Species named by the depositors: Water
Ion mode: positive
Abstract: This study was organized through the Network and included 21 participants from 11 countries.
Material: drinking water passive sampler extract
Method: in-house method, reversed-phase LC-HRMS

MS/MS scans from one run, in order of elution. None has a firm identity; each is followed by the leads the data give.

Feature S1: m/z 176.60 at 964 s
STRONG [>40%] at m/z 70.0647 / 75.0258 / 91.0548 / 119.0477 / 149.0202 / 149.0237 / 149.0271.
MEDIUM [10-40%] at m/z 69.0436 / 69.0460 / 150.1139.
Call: No formula scored well. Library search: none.

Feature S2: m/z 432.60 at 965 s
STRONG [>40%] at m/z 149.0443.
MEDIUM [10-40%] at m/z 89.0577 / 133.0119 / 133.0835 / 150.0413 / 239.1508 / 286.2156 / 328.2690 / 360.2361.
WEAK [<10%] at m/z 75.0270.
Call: Low-mass fragments fit 149.0443 C5H9O5+. No formula scored well. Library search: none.

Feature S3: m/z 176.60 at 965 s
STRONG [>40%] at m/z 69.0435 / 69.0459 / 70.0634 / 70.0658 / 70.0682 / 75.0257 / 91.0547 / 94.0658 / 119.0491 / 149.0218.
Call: No formula scored well. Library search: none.

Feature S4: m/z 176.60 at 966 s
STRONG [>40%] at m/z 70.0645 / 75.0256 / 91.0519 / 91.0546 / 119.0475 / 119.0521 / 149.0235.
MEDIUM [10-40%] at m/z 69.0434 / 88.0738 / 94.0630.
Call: No formula scored well. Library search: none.

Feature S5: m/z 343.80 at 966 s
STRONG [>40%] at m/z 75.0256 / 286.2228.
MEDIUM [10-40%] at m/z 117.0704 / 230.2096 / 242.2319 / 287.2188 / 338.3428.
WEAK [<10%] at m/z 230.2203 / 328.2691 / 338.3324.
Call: Low-mass fragments fit 117.0704 C9H9+. No formula scored well. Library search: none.

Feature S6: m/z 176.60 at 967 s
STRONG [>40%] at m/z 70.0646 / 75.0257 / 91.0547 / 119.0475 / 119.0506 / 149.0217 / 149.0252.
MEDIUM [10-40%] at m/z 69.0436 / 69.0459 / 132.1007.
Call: No formula scored well. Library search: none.

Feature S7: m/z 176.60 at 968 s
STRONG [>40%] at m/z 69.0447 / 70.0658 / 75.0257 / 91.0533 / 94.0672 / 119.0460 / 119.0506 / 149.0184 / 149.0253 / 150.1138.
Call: No formula scored well. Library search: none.

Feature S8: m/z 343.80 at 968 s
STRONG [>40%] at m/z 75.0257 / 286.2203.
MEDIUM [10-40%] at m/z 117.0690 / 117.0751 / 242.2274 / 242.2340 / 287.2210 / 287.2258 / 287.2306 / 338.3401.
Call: No formula scored well. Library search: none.

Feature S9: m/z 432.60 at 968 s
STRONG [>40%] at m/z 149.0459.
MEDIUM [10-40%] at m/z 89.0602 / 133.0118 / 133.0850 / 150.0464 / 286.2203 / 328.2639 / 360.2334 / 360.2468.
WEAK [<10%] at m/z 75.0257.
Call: Low-mass fragments fit 149.0459 C6H5N4O+, 89.0602 C4H9O2+. No formula scored well. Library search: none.

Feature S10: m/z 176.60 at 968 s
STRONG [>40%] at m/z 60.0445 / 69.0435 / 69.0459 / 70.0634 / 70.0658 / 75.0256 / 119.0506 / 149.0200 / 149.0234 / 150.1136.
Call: No formula scored well. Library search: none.

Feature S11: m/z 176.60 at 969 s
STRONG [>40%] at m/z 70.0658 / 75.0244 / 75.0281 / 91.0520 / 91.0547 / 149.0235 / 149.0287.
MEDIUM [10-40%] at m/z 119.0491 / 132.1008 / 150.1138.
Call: No formula scored well. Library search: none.

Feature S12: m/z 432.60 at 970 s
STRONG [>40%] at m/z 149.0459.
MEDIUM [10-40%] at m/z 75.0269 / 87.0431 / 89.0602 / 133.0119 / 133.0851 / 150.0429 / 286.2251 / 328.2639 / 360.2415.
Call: Low-mass fragments fit 149.0459 C6H5N4O+, 89.0602 C4H9O2+. Possible markers: 89.0602 (polyethylene glycol unit). No formula scored well. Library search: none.

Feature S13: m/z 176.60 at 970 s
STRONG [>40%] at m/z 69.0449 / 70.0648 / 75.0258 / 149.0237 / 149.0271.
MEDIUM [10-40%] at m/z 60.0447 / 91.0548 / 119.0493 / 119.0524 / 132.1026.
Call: No formula scored well. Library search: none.

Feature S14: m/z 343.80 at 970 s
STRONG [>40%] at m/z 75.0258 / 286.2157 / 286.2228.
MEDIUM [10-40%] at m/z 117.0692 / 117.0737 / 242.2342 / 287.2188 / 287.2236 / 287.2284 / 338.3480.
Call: No formula scored well. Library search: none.

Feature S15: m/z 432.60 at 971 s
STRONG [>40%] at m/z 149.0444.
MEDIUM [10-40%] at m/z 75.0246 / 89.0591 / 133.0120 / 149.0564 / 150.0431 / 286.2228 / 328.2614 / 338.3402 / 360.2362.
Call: Low-mass fragments fit 149.0444 C5H9O5+. No formula scored well. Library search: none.

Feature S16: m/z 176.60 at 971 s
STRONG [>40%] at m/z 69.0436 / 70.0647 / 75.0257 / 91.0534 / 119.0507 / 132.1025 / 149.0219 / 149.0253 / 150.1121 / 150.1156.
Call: No formula scored well. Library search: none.

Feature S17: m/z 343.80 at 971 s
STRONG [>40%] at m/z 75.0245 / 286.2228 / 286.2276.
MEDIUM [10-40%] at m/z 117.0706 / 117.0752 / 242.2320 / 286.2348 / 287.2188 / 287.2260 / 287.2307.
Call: No formula scored well. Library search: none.

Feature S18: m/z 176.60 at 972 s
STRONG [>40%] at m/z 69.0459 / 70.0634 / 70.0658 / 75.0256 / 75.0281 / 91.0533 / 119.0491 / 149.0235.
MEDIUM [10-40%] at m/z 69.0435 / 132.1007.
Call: No formula scored well. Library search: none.

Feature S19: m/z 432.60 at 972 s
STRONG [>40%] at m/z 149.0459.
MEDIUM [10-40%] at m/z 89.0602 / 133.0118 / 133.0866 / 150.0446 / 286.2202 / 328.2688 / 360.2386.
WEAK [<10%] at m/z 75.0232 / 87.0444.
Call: Low-mass fragments fit 149.0459 C6H5N4O+, 89.0602 C4H9O2+, 87.0444 C4H7O2+. Possible markers: 89.0602 (polyethylene glycol unit). No formula scored well. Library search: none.

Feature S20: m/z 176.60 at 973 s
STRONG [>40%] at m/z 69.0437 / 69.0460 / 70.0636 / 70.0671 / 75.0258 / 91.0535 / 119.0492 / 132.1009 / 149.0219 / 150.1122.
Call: No formula scored well. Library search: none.

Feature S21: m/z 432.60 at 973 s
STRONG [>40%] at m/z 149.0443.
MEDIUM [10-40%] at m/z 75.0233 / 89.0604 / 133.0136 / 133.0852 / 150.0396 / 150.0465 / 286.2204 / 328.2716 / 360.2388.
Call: Low-mass fragments fit 149.0443 C5H9O5+. No formula scored well. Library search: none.

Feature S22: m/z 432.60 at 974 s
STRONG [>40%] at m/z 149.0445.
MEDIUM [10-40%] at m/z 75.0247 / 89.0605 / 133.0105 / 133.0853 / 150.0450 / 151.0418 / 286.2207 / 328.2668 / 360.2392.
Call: Low-mass fragments fit 149.0445 C5H9O5+. No formula scored well. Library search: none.

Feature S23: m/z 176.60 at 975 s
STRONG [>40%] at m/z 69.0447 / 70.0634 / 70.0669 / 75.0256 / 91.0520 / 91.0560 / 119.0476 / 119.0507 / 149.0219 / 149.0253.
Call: No formula scored well. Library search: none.

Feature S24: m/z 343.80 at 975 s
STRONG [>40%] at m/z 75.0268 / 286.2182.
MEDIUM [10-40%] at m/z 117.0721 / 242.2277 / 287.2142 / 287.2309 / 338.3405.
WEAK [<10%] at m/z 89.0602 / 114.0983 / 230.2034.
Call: Low-mass fragments fit 89.0602 C4H9O2+. No formula scored well. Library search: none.

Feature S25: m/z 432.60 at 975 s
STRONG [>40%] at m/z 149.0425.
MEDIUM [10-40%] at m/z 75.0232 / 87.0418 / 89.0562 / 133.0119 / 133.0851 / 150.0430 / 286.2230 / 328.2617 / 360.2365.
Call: No formula scored well. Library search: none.

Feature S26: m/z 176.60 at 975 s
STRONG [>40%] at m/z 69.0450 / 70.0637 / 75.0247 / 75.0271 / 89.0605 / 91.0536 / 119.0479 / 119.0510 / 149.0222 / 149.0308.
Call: No formula scored well. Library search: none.

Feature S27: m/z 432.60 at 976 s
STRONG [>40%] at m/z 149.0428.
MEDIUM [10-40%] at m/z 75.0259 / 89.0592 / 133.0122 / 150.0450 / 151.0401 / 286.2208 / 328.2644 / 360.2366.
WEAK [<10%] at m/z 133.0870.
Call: No formula scored well. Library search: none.

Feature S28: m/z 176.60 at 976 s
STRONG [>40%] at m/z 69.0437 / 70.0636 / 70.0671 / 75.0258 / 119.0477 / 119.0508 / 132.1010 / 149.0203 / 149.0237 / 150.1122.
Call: No formula scored well. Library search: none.

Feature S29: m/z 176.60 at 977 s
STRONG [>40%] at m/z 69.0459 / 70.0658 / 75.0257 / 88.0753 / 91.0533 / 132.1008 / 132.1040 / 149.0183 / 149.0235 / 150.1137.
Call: No formula scored well. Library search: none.

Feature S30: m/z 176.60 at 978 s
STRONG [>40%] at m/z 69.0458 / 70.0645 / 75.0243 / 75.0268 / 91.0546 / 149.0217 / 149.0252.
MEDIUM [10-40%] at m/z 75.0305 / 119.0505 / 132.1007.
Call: No formula scored well. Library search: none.
